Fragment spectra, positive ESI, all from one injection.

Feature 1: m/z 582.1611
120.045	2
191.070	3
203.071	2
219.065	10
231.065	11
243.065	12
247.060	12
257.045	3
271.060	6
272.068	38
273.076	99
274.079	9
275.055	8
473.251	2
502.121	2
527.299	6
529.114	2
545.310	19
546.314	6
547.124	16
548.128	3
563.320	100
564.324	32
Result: Ion formula probably C29H28NO12+. This ion alone may not settle the call. tR 319 s.
Peaks:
- m/z 219.065 C12H11O4+
- m/z 231.065 C13H11O4+
- m/z 243.065 C14H11O4+
- m/z 247.060 C13H11O5+
- m/z 271.060 C15H11O5+
- m/z 272.068 C15H12O5+•
- m/z 273.076 C15H13O5+
- m/z 275.055 C14H11O6+
- m/z 547.124 C29H23O11+ (H2O + NH3 lost)

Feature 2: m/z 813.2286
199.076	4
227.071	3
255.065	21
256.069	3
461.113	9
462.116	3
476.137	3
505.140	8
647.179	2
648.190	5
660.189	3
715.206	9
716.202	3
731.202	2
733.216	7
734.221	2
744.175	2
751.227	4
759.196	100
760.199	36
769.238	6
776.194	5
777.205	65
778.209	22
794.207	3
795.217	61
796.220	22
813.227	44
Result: Mass differences fit H2O to 795.217, 3 H2O to 759.196. tR 335 s.

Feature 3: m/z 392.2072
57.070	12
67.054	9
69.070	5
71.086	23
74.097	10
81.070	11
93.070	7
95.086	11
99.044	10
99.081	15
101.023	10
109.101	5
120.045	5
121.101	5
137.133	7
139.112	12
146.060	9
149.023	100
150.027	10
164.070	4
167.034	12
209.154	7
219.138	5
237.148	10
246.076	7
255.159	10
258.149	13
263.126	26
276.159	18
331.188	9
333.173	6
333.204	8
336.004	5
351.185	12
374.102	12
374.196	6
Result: C21H30NO6+; most likely C21H29NO6 as [M+H]+. No structure assigned. tR 336 s.
Peaks:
- m/z 57.070 C4H9+
- m/z 67.054 C5H7+
- m/z 69.070 C5H9+
- m/z 71.086 C5H11+
- m/z 74.097 C4H12N+
- m/z 81.070 C6H9+
- m/z 93.070 C7H9+
- m/z 95.086 C7H11+
- m/z 99.044 C5H7O2+
- m/z 99.081 C6H11O+
- m/z 101.023 C4H5O3+
- m/z 109.101 C8H13+
- m/z 120.045 C7H6NO+
- m/z 137.133 C10H17+
- m/z 139.112 C9H15O+
- m/z 146.060 C9H8NO+
- m/z 149.023 C8H5O3+
- m/z 164.070 C9H10NO2+
- m/z 167.034 C8H7O4+
- m/z 209.154 C13H21O2+
- m/z 219.138 C14H19O2+
- m/z 237.148 C14H21O3+
- m/z 246.076 C13H12NO4+
- m/z 255.159 C14H23O4+
- m/z 258.149 C16H20NO2+
- m/z 276.159 C16H22NO3+
- m/z 374.196 C21H28NO5+ (H2O lost)

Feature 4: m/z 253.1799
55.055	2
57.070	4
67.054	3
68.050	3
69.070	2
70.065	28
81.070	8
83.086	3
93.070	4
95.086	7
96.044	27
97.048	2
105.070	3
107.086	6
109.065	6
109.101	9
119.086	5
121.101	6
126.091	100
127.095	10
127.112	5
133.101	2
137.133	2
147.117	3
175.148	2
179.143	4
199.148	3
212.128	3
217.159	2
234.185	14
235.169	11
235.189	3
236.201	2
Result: Mass differences fit H2O to 235.169. Small ions: 127.112 C8H15O+, 109.101 C8H13+, 109.065 C7H9O+, 107.086 C8H11+, 95.086 C7H11+, 81.070 C6H9+. tR 339 s.

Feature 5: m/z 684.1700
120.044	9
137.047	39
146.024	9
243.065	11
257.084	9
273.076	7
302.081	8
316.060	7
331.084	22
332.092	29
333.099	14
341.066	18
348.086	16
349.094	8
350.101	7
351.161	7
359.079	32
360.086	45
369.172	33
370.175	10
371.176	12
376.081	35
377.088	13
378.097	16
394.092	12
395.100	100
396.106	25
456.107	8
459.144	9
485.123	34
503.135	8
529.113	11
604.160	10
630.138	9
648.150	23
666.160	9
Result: Ranked ion formulas (unconfirmed): C36H30NO13+, score 0.49. Mass differences fit 2 H2O to 648.150. tR 347 s.

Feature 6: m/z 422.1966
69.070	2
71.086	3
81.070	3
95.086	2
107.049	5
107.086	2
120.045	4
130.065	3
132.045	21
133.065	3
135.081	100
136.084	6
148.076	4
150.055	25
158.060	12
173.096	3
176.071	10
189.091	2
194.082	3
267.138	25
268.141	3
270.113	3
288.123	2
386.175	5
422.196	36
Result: Ion formula probably C25H28NO5+. tR 349 s.
Peaks:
- m/z 107.049 C7H7O+
- m/z 132.045 C8H6NO+
- m/z 135.081 C9H11O+
- m/z 148.076 C9H10NO+
- m/z 150.055 C8H8NO2+
- m/z 158.060 C10H8NO+
- m/z 176.071 C10H10NO2+
- m/z 267.138 C18H19O2+
- m/z 386.175 C25H24NO3+ (2 H2O lost)
- m/z 422.196 C25H28NO5+ (precursor)

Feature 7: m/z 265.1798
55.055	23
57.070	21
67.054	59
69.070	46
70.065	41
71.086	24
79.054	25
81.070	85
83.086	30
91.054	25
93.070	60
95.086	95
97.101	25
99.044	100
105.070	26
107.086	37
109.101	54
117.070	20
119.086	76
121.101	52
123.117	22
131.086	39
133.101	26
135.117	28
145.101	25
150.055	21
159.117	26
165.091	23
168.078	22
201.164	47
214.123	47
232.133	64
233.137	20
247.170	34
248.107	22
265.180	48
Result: Mass differences fit H2O to 247.170, CH2O2 + H2O to 201.164. Small ions: 165.091 C10H13O2+, 159.117 C12H15+, 145.101 C11H13+, 135.117 C10H15+, 133.101 C10H13+, 131.086 C10H11+, 123.117 C9H15+, 119.086 C9H11+, 117.070 C9H9+, 109.101 C8H13+, 107.086 C8H11+, 105.070 C8H9+, 99.044 C5H7O2+, 97.101 C7H13+, 95.086 C7H11+, 93.070 C7H9+, 91.054 C7H7+, 83.086 C6H11+, 81.070 C6H9+, 79.054 C6H7+, 71.086 C5H11+, 70.065 C4H8N+, 69.070 C5H9+, 67.054 C5H7+, 57.070 C4H9+, 55.055 C4H7+. Often a marker: 91.054 (benzyl or tropylium), 70.065 (proline immonium); isomers are possible. tR 358 s.

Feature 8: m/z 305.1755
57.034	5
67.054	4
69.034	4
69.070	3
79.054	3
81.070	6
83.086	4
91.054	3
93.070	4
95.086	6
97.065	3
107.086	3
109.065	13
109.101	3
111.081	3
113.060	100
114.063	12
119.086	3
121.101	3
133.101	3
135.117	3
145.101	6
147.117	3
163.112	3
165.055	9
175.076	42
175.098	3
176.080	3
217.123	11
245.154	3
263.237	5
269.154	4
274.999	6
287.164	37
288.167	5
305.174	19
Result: Ion formula probably C18H25O4+. tR 362 s.
Peaks:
- m/z 57.034 C3H5O+
- m/z 81.070 C6H9+
- m/z 83.086 C6H11+
- m/z 95.086 C7H11+
- m/z 109.065 C7H9O+
- m/z 113.060 C6H9O2+
- m/z 145.101 C11H13+
- m/z 165.055 C9H9O3+
- m/z 175.076 C11H11O2+
- m/z 217.123 C14H17O2+ (C4H8O2 lost)
- m/z 269.154 C18H21O2+ (2 H2O lost)
- m/z 287.164 C18H23O3+ (H2O lost)
- m/z 305.174 C18H25O4+ (precursor)

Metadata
Organism: Alternaria
Instrument: Q Exactive
Study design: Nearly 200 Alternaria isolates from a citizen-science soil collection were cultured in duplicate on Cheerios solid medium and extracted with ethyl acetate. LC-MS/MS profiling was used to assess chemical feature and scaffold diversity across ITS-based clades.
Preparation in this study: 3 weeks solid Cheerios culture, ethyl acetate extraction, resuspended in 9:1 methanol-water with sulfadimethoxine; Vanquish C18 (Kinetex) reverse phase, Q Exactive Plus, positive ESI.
Extract: ethyl acetate
Material: fungal culture extract
Method: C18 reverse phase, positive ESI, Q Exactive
Time: 3 weeks
Title: Chemical and Genetic Fungal Diversity
